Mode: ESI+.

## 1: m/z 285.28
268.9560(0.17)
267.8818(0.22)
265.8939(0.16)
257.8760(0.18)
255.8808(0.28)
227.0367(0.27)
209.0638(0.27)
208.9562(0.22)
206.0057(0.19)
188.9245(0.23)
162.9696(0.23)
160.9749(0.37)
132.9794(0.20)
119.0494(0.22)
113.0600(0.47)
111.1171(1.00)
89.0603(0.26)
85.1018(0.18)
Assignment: Fragments with one fitting formula: 111.1171 C8H15+, 89.0603 C4H9O2+, 85.1018 C6H13+. Elutes at 8.1 min.

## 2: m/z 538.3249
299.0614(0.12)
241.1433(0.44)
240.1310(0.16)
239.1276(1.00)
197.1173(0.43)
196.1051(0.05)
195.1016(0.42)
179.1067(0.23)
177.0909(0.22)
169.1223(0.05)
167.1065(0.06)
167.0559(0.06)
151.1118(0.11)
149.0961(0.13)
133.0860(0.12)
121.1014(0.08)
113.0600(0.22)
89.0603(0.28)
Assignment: Fragments with one fitting formula: 121.1014 C9H13+, 113.0600 C6H9O2+, 89.0603 C4H9O2+. Elutes at 8.1 min.

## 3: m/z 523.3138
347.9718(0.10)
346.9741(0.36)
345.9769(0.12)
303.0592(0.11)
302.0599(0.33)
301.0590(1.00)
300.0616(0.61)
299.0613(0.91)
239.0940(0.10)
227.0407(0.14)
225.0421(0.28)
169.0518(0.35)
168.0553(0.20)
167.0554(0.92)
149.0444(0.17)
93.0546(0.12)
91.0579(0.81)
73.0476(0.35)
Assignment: Fragments with one fitting formula: 169.0518 C9H5N4+, 93.0546 C3H9O3+. Elutes at 8.1 min.

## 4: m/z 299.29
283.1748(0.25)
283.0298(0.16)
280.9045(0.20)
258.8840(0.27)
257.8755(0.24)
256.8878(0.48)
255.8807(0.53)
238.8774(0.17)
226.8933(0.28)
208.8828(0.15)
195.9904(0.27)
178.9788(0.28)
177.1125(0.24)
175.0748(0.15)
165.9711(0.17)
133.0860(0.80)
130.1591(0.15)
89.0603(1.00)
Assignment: Fragments with one fitting formula: 89.0603 C4H9O2+. Elutes at 8.1 min.

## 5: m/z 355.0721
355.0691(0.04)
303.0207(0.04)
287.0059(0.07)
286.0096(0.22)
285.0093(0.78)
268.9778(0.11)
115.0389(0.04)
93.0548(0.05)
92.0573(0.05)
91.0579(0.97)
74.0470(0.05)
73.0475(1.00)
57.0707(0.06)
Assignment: Reads as siloxane background ion. (p = 0.95). Elutes at 8.1 min.

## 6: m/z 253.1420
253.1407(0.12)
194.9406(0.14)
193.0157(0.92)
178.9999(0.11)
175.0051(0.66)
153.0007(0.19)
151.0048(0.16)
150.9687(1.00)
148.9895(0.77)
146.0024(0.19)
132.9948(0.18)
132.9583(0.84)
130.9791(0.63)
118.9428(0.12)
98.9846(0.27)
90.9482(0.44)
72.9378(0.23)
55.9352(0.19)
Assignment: No confident match or formula. Elutes at 8.1 min.

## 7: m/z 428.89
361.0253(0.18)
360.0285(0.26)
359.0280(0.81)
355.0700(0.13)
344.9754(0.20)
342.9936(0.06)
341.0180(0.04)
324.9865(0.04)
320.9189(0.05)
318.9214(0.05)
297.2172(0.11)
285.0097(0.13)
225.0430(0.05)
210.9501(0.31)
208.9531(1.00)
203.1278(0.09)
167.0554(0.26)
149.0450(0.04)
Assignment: Reads as metal adduct ion. (p = 0.80). Elutes at 8.0 min.

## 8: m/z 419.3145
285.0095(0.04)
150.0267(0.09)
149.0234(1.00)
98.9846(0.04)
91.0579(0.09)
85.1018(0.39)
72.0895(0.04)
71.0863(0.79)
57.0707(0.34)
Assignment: Fragments with one fitting formula: 85.1018 C6H13+, 71.0863 C5H11+. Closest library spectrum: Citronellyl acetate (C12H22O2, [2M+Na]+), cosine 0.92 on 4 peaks; too weak to name it. Elutes at 8.0 min.

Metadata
Organism or sample type: Theonella swinhoei
Instrument: Q Exactive
Preparation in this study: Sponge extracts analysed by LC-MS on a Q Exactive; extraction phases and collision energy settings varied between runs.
Data set: Theonella swinhoei (white chemotype)
